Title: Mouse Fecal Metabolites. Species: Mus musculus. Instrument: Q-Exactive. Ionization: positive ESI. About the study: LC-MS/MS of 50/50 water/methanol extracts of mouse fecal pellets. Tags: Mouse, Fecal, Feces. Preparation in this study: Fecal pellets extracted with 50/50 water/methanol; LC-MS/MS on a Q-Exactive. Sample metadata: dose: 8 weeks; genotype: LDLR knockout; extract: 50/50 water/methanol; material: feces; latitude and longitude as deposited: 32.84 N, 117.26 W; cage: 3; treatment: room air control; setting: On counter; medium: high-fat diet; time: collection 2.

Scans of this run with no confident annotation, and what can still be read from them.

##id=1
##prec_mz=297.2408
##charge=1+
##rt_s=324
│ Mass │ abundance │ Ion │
│ 95.086 │ 999 │ C7H11+ │
│ 81.070 │ 892 │ C6H9+ │
│ 109.101 │ 641 │ C8H13+ │
│ 279.229 │ 633 │  │
│ 278.247 │ 477 │  │
│ 67.055 │ 454 │ C5H7+ │
│ 69.070 │ 431 │ C5H9+ │
│ 121.101 │ 404 │ C9H13+ │
│ 123.117 │ 306 │ C9H15+ │
│ 93.070 │ 299 │ C7H9+ │
│ 261.221 │ 290 │ C18H29O+ │
│ 97.101 │ 281 │ C7H13+ │
│ 83.086 │ 269 │ C6H11+ │
│ 145.101 │ 226 │ C11H13+ │
│ 107.086 │ 218 │ C8H11+ │
│ 62.060 │ 210 │  │
│ 135.117 │ 206 │ C10H15+ │
│ 280.234 │ 198 │  │
│ 147.117 │ 186 │ C11H15+ │
│ 139.112 │ 164 │ C9H15O+ │
│ 133.101 │ 162 │ C10H13+ │
│ 71.086 │ 162 │ C5H11+ │
│ 57.070 │ 154 │ C4H9+ │
│ 55.055 │ 154 │ C4H7+ │
│ 119.086 │ 127 │ C9H11+ │
│ 79.054 │ 125 │ C6H7+ │
│ 149.132 │ 123 │ C11H17+ │
│ 111.117 │ 121 │ C8H15+ │
END
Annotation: A weak lead: FA 18:1;O2, C18H34O4, [M+H-H2O]+.

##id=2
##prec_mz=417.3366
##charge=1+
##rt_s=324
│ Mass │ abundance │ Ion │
│ 136.076 │ 999 │  │
│ 182.081 │ 892 │  │
│ 165.055 │ 666 │ C9H9O3+ │
│ 95.086 │ 330 │ C7H11+ │
│ 399.326 │ 304 │ C27H43O2+ │
│ 81.070 │ 294 │ C6H9+ │
│ 153.041 │ 291 │  │
│ 109.101 │ 242 │ C8H13+ │
│ 121.101 │ 176 │ C9H13+ │
│ 135.119 │ 176 │  │
│ 97.101 │ 164 │ C7H13+ │
│ 149.133 │ 163 │ C11H17+ │
│ 83.086 │ 155 │ C6H11+ │
│ 400.330 │ 135 │  │
│ 69.070 │ 135 │ C5H9+ │
│ 107.086 │ 118 │ C8H11+ │
│ 161.132 │ 115 │ C12H17+ │
│ 147.117 │ 106 │ C11H15+ │
│ 123.117 │ 106 │ C9H15+ │
│ 67.055 │ 95 │ C5H7+ │
│ 175.149 │ 89 │ C13H19+ │
│ 189.164 │ 85 │ C14H21+ │
│ 215.183 │ 85 │  │
│ 201.164 │ 83 │ C15H21+ │
│ 111.118 │ 82 │  │
│ 119.086 │ 80 │ C9H11+ │
│ 133.101 │ 79 │ C10H13+ │
│ 93.071 │ 79 │ C7H9+ │
END
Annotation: The ion is C27H45O3+.
Structure candidates, most likely first: Calcitriol, C=C1C(=CC=C2CCCC3(C)C2CCC3C(C)CCCC(C)(C)O)CC(O)CC1O as [M+H]+ (7%) | 3-hydroxy-5-cholestenoic acid, CC(CCCC(C)C1CCC2C3CC=C4CC(O)CCC4(C)C3CCC12C)C(=O)O as [M+H]+ (6%) | CC(CCC(O)C(C)C(=O)O)C1CCC2C3CCC4CC(O)CCC4(C)C3CCC12C as [M+H-H2O]+ (3%) | none of these (84%)

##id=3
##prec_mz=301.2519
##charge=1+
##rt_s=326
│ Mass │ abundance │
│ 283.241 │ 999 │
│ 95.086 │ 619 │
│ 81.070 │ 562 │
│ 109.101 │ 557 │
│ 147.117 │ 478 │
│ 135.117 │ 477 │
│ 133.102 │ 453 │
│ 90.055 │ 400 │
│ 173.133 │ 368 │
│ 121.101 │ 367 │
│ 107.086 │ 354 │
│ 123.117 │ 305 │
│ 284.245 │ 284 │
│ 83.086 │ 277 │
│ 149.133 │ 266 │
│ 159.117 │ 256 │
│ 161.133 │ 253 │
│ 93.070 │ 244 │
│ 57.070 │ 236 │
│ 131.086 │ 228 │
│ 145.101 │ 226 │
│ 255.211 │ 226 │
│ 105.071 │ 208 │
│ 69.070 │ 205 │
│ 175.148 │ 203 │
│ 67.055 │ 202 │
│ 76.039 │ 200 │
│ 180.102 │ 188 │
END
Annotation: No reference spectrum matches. Formula: undetermined. Mass differences fit H2O to 283.241, C2H6O to 255.211. Fragments with one fitting formula: 173.133 C13H17+, 161.133 C12H17+, 159.117 C12H15+, 149.133 C11H17+, 147.117 C11H15+, 145.101 C11H13+, 135.117 C10H15+, 133.102 C10H13+, 131.086 C10H11+, 123.117 C9H15+, 121.101 C9H13+, 109.101 C8H13+, 107.086 C8H11+, 95.086 C7H11+, 93.070 C7H9+, 90.055 C3H8NO2+, 83.086 C6H11+, 81.070 C6H9+, 76.039 C2H6NO2+, 69.070 C5H9+, 67.055 C5H7+, 57.070 C4H9+.

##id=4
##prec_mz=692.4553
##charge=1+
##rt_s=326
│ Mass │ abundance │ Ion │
│ 103.039 │ 999 │ C4H7O3+ │
│ 87.044 │ 423 │ C4H7O2+ │
│ 89.060 │ 256 │ C4H9O2+ │
│ 71.086 │ 203 │ C5H11+ │
│ 291.231 │ 153 │ C19H31O2+ │
│ 131.071 │ 139 │ C6H11O3+ │
│ 85.101 │ 135 │ C6H13+ │
│ 133.086 │ 128 │ C6H13O3+ │
│ 247.205 │ 126 │ C17H27O+ │
│ 121.065 │ 115 │ C8H9O+ │
│ 147.065 │ 103 │ C6H11O4+ │
│ 57.070 │ 95 │ C4H9+ │
│ 147.081 │ 76 │ C10H11O+ │
│ 447.347 │ 68 │  │
│ 175.099 │ 65 │  │
│ 165.091 │ 59 │ C10H13O2+ │
│ 59.050 │ 52 │ C3H7O+ │
│ 103.076 │ 40 │ C5H11O2+ │
│ 357.286 │ 39 │  │
│ 177.115 │ 38 │  │
│ 292.240 │ 37 │  │
│ 104.043 │ 37 │  │
│ 135.082 │ 36 │  │
│ 235.120 │ 36 │  │
│ 163.099 │ 36 │  │
│ 184.076 │ 34 │  │
│ 149.098 │ 33 │  │
│ 163.114 │ 28 │  │
END
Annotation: Tentatively CCCCCCCCCc1ccc(OCCOCCOCCOCCOCCOCCOCCOCCOCCOCC(=O)O)cc1 or a related isomer (C35H62O12, [M+NH4]+).
Structure candidates for C35H62O12 [M+NH4]+, most likely first: CCCCCCCCCc1ccc(OCCOCCOCCOCCOCCOCCOCCOCCOCCOCC(=O)O)cc1 (42%) | CCC(C)CCC(CC)c1ccc(OCCOCCOCCOCCOCCOCCOCCOCCOCCOCC(=O)O)cc1 (6%) | none of these (52%)

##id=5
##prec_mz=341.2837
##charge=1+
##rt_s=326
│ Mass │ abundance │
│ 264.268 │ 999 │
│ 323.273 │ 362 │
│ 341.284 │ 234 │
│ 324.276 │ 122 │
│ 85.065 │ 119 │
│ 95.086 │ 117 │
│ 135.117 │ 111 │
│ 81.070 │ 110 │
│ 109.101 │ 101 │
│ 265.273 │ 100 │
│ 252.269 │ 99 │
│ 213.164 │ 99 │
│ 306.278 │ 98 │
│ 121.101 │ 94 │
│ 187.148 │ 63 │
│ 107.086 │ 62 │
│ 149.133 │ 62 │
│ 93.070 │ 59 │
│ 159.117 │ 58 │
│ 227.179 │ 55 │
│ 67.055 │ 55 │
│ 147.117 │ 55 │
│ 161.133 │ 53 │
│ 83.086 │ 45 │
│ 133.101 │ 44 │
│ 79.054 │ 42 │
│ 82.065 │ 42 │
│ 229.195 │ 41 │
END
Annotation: The ion is C24H37O+. A better scan would help confirm this.

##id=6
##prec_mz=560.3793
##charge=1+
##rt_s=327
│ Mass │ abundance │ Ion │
│ 103.039 │ 999 │ C4H7O3+ │
│ 87.044 │ 564 │ C4H7O2+ │
│ 131.071 │ 315 │ C6H11O3+ │
│ 71.086 │ 248 │ C5H11+ │
│ 89.060 │ 231 │ C4H9O2+ │
│ 121.065 │ 195 │ C8H9O+ │
│ 175.097 │ 164 │ C8H15O4+ │
│ 165.091 │ 157 │ C10H13O2+ │
│ 85.101 │ 152 │ C6H13+ │
│ 291.231 │ 141 │ C19H31O2+ │
│ 133.086 │ 122 │ C6H13O3+ │
│ 247.206 │ 120 │ C17H27O+ │
│ 135.081 │ 107 │ C9H11O+ │
│ 147.067 │ 106 │  │
│ 57.070 │ 103 │ C4H9+ │
│ 285.169 │ 98 │ C15H25O5+ │
│ 209.118 │ 65 │ C12H17O3+ │
│ 417.212 │ 64 │ C20H33O9+ │
│ 179.107 │ 56 │ C11H15O2+ │
│ 147.082 │ 54 │  │
│ 235.117 │ 54 │ C10H19O6+ │
│ 59.050 │ 52 │ C3H7O+ │
│ 447.347 │ 50 │ C28H47O4+ │
│ 104.043 │ 47 │  │
│ 191.094 │ 38 │  │
│ 177.114 │ 32 │  │
│ 335.257 │ 32 │  │
│ 292.235 │ 31 │  │
END
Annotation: Tentatively CCCCCCCCCc1ccc(OCCOCCOCCOCCOCCOCCOCC(=O)O)cc1 or a related isomer (C29H50O9, [M+NH4]+).
Structure candidates for C29H50O9 [M+NH4]+, most likely first: CCCCCCCCCc1ccc(OCCOCCOCCOCCOCCOCCOCC(=O)O)cc1 (36%) | CCC(C)CCC(CC)c1ccc(OCCOCCOCCOCCOCCOCCOCC(=O)O)cc1 (8%) | none of these (56%)

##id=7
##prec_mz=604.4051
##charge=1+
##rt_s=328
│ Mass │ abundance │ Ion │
│ 103.039 │ 999 │ C4H7O3+ │
│ 87.044 │ 642 │ C4H7O2+ │
│ 71.086 │ 482 │ C5H11+ │
│ 57.070 │ 390 │ C4H9+ │
│ 266.256 │ 357 │  │
│ 85.101 │ 339 │ C6H13+ │
│ 284.266 │ 270 │  │
│ 248.245 │ 250 │  │
│ 265.252 │ 234 │ C18H33O+ │
│ 267.259 │ 224 │  │
│ 89.060 │ 209 │ C4H9O2+ │
│ 131.071 │ 207 │ C6H11O3+ │
│ 83.086 │ 197 │ C6H11+ │
│ 95.086 │ 192 │ C7H11+ │
│ 283.262 │ 191 │ C18H35O2+ │
│ 121.065 │ 187 │ C8H9O+ │
│ 285.269 │ 186 │  │
│ 97.101 │ 185 │ C7H13+ │
│ 135.117 │ 183 │ C10H15+ │
│ 69.070 │ 180 │ C5H9+ │
│ 247.242 │ 172 │ C18H31+ │
│ 81.070 │ 171 │ C6H9+ │
│ 133.086 │ 156 │ C6H13O3+ │
│ 291.237 │ 156 │  │
│ 121.101 │ 150 │ C9H13+ │
│ 175.097 │ 142 │ C8H15O4+ │
│ 165.091 │ 137 │ C10H13O2+ │
│ 149.133 │ 134 │ C11H17+ │
END
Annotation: Tentatively CCCCCCCCCc1ccc(OCCOCCOCCOCCOCCOCCOCCOCC(=O)O)cc1 (C31H54O10, [M+NH4]+).
Structure candidates for C31H54O10 [M+NH4]+, most likely first: CCCCCCCCCc1ccc(OCCOCCOCCOCCOCCOCCOCCOCC(=O)O)cc1 (70%) | CCC(C)CCC(CC)c1ccc(OCCOCCOCCOCCOCCOCCOCCOCC(=O)O)cc1 (5%) | none of these (25%)

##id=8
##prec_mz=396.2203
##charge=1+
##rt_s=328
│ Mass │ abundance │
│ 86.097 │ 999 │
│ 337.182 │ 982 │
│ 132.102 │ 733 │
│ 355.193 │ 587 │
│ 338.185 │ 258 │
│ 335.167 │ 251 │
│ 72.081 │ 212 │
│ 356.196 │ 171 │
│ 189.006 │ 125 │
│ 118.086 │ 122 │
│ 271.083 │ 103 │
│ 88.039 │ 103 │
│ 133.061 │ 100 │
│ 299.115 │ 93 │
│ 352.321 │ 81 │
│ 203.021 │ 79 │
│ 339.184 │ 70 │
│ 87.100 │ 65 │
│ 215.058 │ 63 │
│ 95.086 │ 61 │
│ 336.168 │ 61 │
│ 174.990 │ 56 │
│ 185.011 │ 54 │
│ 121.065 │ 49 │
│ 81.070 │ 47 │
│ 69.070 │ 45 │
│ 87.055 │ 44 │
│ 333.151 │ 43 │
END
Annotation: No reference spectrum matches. Ranked ion formulas (unconfirmed): C21H34NO4S+ 0.44. Fragments with one fitting formula: 118.086 C5H12NO2+, 95.086 C7H11+, 88.039 C3H6NO2+, 86.097 C5H12N+, 72.081 C4H10N+. Commonly read as 86.097 (leucine or isoleucine immonium), though other structures fit.

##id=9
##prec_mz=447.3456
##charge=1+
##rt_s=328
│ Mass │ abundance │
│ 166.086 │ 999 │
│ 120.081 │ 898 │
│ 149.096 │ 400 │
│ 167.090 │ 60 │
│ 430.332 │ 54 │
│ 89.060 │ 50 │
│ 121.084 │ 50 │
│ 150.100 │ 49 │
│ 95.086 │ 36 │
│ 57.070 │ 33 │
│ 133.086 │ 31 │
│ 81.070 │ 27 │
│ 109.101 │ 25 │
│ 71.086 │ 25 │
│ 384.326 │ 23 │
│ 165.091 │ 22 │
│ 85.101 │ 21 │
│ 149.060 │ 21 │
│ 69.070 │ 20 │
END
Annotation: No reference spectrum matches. Formula: undetermined. Fragments with one fitting formula: 120.081 C8H10N+, 89.060 C4H9O2+. Commonly read as 120.081 (phenylalanine immonium), though other structures fit.

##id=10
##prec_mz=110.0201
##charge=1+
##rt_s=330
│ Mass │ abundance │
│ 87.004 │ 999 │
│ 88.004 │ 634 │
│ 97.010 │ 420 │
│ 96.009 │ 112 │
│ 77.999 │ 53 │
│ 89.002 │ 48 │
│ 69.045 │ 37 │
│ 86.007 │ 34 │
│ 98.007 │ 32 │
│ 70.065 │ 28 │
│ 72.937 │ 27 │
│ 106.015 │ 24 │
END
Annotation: Probably not a sample metabolite as such: magnesium adduct ion, MgC2H4N3O+. A better scan would help confirm this.

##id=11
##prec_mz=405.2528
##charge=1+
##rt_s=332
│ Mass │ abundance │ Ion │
│ 349.191 │ 999 │ C22H25N2O2+ │
│ 405.254 │ 699 │ C26H33N2O2+ precursor │
│ 203.118 │ 494 │ C12H15N2O+ │
│ 350.194 │ 300 │  │
│ 389.223 │ 282 │ C25H29N2O2+ │
│ 390.226 │ 209 │  │
│ 332.164 │ 195 │ C22H22NO2+ │
│ 188.110 │ 151 │  │
│ 95.086 │ 134 │ C7H11+ │
│ 81.070 │ 114 │ C6H9+ │
│ 333.164 │ 110 │  │
│ 109.101 │ 108 │ C8H13+ │
│ 129.020 │ 102 │  │
│ 89.060 │ 89 │  │
│ 121.102 │ 80 │ C9H13+ │
│ 216.142 │ 78 │  │
│ 347.182 │ 74 │  │
│ 107.087 │ 74 │  │
│ 386.357 │ 73 │  │
│ 126.023 │ 73 │  │
│ 169.029 │ 72 │  │
│ 334.173 │ 70 │  │
│ 83.086 │ 66 │ C6H11+ │
│ 165.093 │ 66 │  │
│ 204.124 │ 61 │  │
│ 186.093 │ 59 │  │
│ 202.126 │ 57 │  │
│ 97.102 │ 56 │ C7H13+ │
END
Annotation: Ion C26H33N2O2+, likely [M+H]+ of C26H32N2O2; structure open. A better scan would help confirm this.

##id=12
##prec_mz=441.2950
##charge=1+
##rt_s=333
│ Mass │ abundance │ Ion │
│ 441.297 │ 999 │ C26H42NaO4+ precursor │
│ 165.091 │ 322 │ C10H13O2+ │
│ 188.071 │ 145 │  │
│ 95.086 │ 114 │ C7H11+ │
│ 109.101 │ 97 │ C8H13+ │
│ 81.070 │ 82 │ C6H9+ │
│ 159.092 │ 64 │  │
│ 149.096 │ 60 │ C10H13O+ │
│ 123.117 │ 51 │ C9H15+ │
│ 121.101 │ 50 │ C9H13+ │
│ 205.098 │ 47 │  │
│ 69.070 │ 46 │ C5H9+ │
│ 135.117 │ 44 │ C10H15+ │
│ 107.087 │ 44 │  │
│ 87.044 │ 42 │ C4H7O2+ │
│ 147.117 │ 38 │ C11H15+ │
│ 205.125 │ 36 │  │
│ 383.294 │ 36 │  │
│ 149.133 │ 35 │ C11H17+ │
│ 119.086 │ 34 │ C9H11+ │
│ 133.103 │ 34 │  │
│ 161.135 │ 32 │  │
│ 83.086 │ 32 │ C6H11+ │
│ 137.135 │ 31 │  │
│ 163.148 │ 27 │ C12H19+ │
│ 191.180 │ 26 │ C14H23+ │
│ 93.071 │ 26 │ C7H9+ │
│ 203.180 │ 25 │ C15H23+ │
END
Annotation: A weak lead: MG 23:5, C26H42O4, [M+Na]+. Another ion of the same compound would help confirm this.

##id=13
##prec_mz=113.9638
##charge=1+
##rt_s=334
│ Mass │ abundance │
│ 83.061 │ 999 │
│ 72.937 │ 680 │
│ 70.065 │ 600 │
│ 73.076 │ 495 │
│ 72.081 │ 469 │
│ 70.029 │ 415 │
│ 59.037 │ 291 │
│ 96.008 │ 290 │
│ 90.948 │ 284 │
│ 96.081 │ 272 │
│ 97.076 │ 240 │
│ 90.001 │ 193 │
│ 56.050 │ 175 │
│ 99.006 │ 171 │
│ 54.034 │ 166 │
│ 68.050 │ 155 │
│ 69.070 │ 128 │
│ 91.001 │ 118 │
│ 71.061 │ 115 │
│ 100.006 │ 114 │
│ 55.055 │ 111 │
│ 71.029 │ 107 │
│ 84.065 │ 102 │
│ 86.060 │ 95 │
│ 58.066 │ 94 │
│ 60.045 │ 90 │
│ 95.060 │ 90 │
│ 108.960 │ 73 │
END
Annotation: Probably not a sample metabolite as such: iron adduct ion, FeC2H4NO+. A better scan would help confirm this.

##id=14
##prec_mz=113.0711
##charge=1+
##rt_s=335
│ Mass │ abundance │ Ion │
│ 83.061 │ 999 │ C4H7N2+ │
│ 70.065 │ 337 │ C4H8N+ │
│ 72.937 │ 287 │  │
│ 89.002 │ 221 │  │
│ 96.081 │ 206 │  │
│ 70.029 │ 182 │ C3H4NO+ │
│ 98.007 │ 166 │  │
│ 54.034 │ 160 │ C3H4N+ │
│ 71.061 │ 149 │ C3H7N2+ │
│ 96.008 │ 130 │  │
│ 72.081 │ 127 │  │
│ 90.001 │ 122 │  │
│ 113.071 │ 118 │ C5H9N2O+ precursor │
│ 90.948 │ 113 │  │
│ 99.006 │ 96 │  │
│ 95.060 │ 90 │ C5H7N2+ │
│ 60.045 │ 69 │ C2H6NO+ │
│ 97.076 │ 66 │  │
│ 68.050 │ 63 │ C4H6N+ │
│ 84.064 │ 58 │  │
│ 85.076 │ 47 │ C4H9N2+ │
│ 58.066 │ 43 │ C3H8N+ │
│ 56.050 │ 39 │  │
│ 59.037 │ 39 │  │
│ 91.001 │ 39 │  │
│ 71.029 │ 37 │  │
│ 108.959 │ 37 │  │
│ 73.076 │ 34 │  │
END
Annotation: Ion C5H9N2O+, likely [M+H]+ of C5H8N2O; structure open.

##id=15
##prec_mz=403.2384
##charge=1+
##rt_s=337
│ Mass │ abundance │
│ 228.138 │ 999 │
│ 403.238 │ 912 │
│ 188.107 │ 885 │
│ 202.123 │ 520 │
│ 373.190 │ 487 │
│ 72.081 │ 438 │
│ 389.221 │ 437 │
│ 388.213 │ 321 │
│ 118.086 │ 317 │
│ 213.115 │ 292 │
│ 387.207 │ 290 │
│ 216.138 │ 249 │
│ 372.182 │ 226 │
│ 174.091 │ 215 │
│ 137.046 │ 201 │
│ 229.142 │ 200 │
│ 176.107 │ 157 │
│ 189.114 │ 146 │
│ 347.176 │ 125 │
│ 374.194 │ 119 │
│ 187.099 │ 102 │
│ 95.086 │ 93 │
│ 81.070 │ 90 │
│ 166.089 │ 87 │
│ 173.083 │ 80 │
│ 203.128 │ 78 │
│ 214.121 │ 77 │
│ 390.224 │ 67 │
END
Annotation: Possibly a dimer of the ion at 202.123. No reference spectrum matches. Ranked ion formulas (unconfirmed): C26H31N2O2+ 0.56. If right, neutral C26H30N2O2, [M+H]+. Under C26H31N2O2+: peaks explained: 389.221 C25H29N2O2+, 387.207 C25H27N2O2+, 373.190 C24H25N2O2+, 347.176 C22H23N2O2+, 228.138 C15H18NO+, 216.138 C14H18NO+, 202.123 C13H16NO+, 188.107 C12H14NO+, 176.107 C11H14NO+, 174.091 C11H12NO+, 118.086 C5H12NO2+, 95.086 C7H11+, 81.070 C6H9+, 72.081 C4H10N+. Mass differences fit C4H8 to 347.176.

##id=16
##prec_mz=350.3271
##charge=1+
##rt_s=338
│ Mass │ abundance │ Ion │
│ 151.097 │ 999 │ C6H15O4+ │
│ 89.060 │ 827 │  │
│ 71.086 │ 276 │ C5H11+ │
│ 57.070 │ 241 │ C4H9+ │
│ 95.086 │ 171 │ C7H11+ │
│ 85.101 │ 165 │ C6H13+ │
│ 335.294 │ 162 │  │
│ 133.086 │ 152 │  │
│ 81.070 │ 151 │ C6H9+ │
│ 109.101 │ 110 │ C8H13+ │
│ 264.268 │ 105 │ C18H34N+ │
│ 152.100 │ 89 │  │
│ 67.055 │ 74 │ C5H7+ │
│ 107.070 │ 63 │ C4H11O3+ │
│ 123.117 │ 62 │ C9H15+ │
│ 83.086 │ 51 │ C6H11+ │
│ 90.063 │ 47 │  │
│ 69.070 │ 45 │ C5H9+ │
│ 322.275 │ 43 │  │
│ 97.101 │ 36 │  │
│ 121.102 │ 34 │  │
│ 333.301 │ 34 │  │
│ 73.029 │ 32 │  │
│ 137.133 │ 32 │  │
│ 107.085 │ 31 │  │
│ 93.070 │ 28 │  │
│ 135.117 │ 28 │  │
│ 317.285 │ 25 │  │
END
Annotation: Tentatively 2-[2-(2-tridecoxyethoxy)ethoxy]ethanol, CCCCCCCCCCCCCOCCOCCOCCO or a related isomer (C19H40O4, [M+NH4]+). Likely class: Organooxygen compounds.
Structure candidates for C19H40O4 [M+NH4]+, most likely first: 2-[2-(2-tridecoxyethoxy)ethoxy]ethanol, CCCCCCCCCCCCCOCCOCCOCCO (55%) | 2-[2-[2-(11-methyldodecoxy)ethoxy]ethoxy]ethanol, CC(C)CCCCCCCCCCOCCOCCOCCO (7%) | none of these (38%)

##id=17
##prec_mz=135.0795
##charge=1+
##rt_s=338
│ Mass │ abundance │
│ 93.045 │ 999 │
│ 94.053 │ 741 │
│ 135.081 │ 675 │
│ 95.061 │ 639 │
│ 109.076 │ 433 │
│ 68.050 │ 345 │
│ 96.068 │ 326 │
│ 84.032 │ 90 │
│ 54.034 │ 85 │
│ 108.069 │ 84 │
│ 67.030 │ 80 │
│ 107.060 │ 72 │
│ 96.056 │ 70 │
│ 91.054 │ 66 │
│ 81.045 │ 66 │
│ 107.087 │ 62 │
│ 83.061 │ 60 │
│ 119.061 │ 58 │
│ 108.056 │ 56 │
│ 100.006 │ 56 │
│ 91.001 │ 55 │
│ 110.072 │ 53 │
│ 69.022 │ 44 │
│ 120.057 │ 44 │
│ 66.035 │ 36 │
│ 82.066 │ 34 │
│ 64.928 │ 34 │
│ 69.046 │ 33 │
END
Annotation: Best ion formula, uncertain: C9H11O+. A better scan would help confirm this. Much of the strong signal is not assigned to this ion.

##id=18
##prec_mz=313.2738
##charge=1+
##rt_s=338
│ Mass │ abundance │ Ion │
│ 85.076 │ 999 │  │
│ 83.086 │ 951 │ C6H11+ │
│ 69.070 │ 923 │ C5H9+ │
│ 95.086 │ 909 │ C7H11+ │
│ 97.101 │ 807 │ C7H13+ │
│ 81.070 │ 763 │ C6H9+ │
│ 109.101 │ 614 │ C8H13+ │
│ 57.070 │ 445 │ C4H9+ │
│ 76.076 │ 369 │  │
│ 245.226 │ 352 │ C18H29+ │
│ 67.055 │ 346 │ C5H7+ │
│ 111.117 │ 338 │ C8H15+ │
│ 135.117 │ 333 │ C10H15+ │
│ 121.101 │ 329 │ C9H13+ │
│ 263.237 │ 319 │ C18H31O+ │
│ 107.086 │ 305 │ C8H11+ │
│ 55.055 │ 300 │ C4H7+ │
│ 123.117 │ 285 │ C9H15+ │
│ 133.102 │ 278 │ C10H13+ │
│ 149.133 │ 238 │ C11H17+ │
│ 93.070 │ 229 │ C7H9+ │
│ 71.086 │ 214 │ C5H11+ │
│ 58.066 │ 204 │  │
│ 119.086 │ 196 │ C9H11+ │
│ 147.117 │ 186 │ C11H15+ │
│ 187.112 │ 178 │  │
│ 163.148 │ 173 │ C12H19+ │
│ 161.135 │ 171 │  │
END
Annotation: The ion is C19H37O3+.

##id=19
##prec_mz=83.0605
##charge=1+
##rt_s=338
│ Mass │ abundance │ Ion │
│ 56.050 │ 999 │ C3H6N+ │
│ 83.061 │ 376 │ C4H7N2+ precursor │
│ 57.053 │ 43 │  │
END
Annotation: Ion C4H7N2+, likely [M+H]+ of C4H6N2; structure open.
Structure candidates for C4H6N2 [M+H]+, most likely first: Fomepizole, Cc1cn[nH]c1 (39%) | 4-methylimidazole, Cc1cnc[nH]1 (9%) | none of these (52%)
